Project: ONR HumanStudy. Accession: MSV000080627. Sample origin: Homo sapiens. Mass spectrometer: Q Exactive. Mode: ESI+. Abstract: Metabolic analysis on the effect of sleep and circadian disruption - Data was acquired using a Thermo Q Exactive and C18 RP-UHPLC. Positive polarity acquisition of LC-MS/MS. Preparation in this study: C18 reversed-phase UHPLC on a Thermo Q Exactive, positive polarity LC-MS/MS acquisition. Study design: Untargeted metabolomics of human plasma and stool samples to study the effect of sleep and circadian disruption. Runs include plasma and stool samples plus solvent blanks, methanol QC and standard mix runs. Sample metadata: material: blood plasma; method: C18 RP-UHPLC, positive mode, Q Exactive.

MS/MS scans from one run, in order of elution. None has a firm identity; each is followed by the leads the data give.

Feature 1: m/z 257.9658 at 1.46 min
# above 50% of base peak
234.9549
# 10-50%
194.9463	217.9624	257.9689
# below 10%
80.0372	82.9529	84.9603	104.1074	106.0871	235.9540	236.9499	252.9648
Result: Reads as inorganic or metal-containing ion.

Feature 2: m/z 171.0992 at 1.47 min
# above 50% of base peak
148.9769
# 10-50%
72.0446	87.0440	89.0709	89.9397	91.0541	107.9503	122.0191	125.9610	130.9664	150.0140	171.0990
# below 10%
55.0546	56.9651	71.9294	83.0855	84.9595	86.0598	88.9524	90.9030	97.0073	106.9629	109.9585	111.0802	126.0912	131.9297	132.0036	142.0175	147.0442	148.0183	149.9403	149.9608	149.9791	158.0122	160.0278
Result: No confident formula. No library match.

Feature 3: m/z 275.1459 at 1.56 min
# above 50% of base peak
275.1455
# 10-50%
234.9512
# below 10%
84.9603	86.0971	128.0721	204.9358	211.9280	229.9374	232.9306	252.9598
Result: Reads as inorganic or metal-containing ion.

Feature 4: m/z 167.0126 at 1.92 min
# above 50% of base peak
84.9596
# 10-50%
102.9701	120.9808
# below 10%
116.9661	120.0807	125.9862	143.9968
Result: Reads as inorganic or metal-containing ion.

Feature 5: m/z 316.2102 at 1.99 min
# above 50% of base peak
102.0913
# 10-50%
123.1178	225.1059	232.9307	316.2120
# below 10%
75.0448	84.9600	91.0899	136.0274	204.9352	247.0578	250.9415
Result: Ion C16H30NO5+, likely [M+H]+ of C16H29NO5; structure open. This scan alone may not settle the call.
Peaks: 316.2120 = C16H30NO5+ precursor | 123.1178 = C9H15+ (loss of C7H15NO5) | 102.0913 = C5H12NO+ | 75.0448 = C3H7O2+

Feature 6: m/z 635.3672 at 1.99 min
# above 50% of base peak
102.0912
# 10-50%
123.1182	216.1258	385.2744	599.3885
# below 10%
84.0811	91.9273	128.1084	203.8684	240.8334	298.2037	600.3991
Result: Neutral losses: HCl to 599.3885. Fragments with one fitting formula: 84.0811 C5H10N+. No confident formula. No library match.

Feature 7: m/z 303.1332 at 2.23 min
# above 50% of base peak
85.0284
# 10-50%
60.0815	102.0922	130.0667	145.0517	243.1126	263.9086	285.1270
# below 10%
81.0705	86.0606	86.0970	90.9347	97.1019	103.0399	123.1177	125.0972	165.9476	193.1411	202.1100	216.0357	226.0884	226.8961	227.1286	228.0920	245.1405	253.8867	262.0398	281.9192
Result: Ion formula probably C19H20NaO2+. May be an in-source fragment.

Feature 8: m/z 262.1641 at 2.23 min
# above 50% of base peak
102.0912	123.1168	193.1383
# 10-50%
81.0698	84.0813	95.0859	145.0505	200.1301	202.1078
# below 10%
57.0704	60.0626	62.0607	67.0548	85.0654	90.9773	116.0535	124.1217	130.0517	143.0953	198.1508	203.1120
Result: Ion formula probably C12H24NO5+.
Peaks: 202.1078 = C9H16NO4+ (loss of C3H8O) | 145.0505 = C6H9O4+ (loss of C6H15NO) | 123.1168 = C9H15+ (loss of C3H9NO5) | 102.0912 = C5H12NO+ (loss of C7H12O4) | 95.0859 = C7H11+ (loss of C5H13NO5) | 85.0654 = C5H9O+ (loss of C7H15NO4) | 84.0813 = C5H10N+ (loss of C7H14O5) | 81.0698 = C6H9+ (loss of C6H15NO5) | 67.0548 = C5H7+ (loss of C7H17NO5) | 62.0607 = C2H8NO+ | 57.0704 = C4H9+

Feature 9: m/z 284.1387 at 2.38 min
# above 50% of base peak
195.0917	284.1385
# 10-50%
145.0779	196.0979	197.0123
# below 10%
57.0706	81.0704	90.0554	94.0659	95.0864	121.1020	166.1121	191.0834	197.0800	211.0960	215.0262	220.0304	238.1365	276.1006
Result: Fragments with one fitting formula: 95.0864 C7H11+, 90.0554 C3H8NO2+, 57.0706 C4H9+. No confident formula. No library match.

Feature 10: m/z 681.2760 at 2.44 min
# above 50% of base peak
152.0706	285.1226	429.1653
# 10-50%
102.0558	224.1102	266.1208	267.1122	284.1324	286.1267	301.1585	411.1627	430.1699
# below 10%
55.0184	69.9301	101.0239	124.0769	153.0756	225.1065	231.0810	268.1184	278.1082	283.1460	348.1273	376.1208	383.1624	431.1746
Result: Fragments with one fitting formula: 102.0558 C4H8NO2+, 101.0239 C4H5O3+. No confident formula. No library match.

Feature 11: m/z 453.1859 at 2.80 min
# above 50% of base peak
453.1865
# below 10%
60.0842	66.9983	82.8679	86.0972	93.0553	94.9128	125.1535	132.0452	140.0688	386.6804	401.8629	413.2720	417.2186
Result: Ion formula probably C21H29N2O9+. Another ion of the same compound would help confirm this.

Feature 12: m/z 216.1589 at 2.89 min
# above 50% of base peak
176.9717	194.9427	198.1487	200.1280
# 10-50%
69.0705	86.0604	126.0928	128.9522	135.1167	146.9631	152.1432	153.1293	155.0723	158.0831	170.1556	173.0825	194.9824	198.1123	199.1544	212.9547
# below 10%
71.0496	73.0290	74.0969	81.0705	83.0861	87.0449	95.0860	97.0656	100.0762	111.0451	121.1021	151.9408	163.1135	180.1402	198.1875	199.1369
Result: Ion C11H22NO3+, likely [M+H]+ of C11H21NO3; structure open.

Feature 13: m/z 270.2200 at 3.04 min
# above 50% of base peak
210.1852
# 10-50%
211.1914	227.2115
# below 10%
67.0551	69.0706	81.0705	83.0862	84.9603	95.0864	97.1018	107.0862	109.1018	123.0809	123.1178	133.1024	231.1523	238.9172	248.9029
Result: Fragments with one fitting formula: 95.0864 C7H11+, 83.0862 C6H11+, 81.0705 C6H9+. No confident formula. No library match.

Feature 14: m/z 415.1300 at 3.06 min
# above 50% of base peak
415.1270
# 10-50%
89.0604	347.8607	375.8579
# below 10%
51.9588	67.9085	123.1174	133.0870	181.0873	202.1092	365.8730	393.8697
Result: Fragments with one fitting formula: 123.1174 C9H15+, 89.0604 C4H9O2+. Possible markers: 89.0604 (polyethylene glycol unit). No confident formula. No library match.

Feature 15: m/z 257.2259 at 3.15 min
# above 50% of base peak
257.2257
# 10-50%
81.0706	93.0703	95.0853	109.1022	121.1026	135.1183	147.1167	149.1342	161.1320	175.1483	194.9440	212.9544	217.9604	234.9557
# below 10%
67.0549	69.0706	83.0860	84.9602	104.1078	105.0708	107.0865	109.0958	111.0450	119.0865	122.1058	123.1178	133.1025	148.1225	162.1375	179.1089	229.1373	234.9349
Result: Composition C19H29+; not identified further. This scan alone may not settle the call.

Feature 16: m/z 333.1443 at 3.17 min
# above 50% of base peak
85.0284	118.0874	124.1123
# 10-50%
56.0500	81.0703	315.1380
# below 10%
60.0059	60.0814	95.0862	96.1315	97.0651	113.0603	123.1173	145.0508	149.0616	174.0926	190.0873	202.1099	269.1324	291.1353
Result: Ion formula probably C17H21N2O5+. Another ion of the same compound would help confirm this.
Peaks: 291.1353 = C15H19N2O4+ (loss of C2H2O) | 190.0873 = C11H12NO2+ (loss of C6H9NO3) | 124.1123 = C8H14N+ | 123.1173 = C9H15+ | 113.0603 = C6H9O2+ | 97.0651 = C6H9O+ | 95.0862 = C7H11+ | 85.0284 = C4H5O2+ | 81.0703 = C6H9+ | 60.0814 = C3H10N+ | 56.0500 = C3H6N+
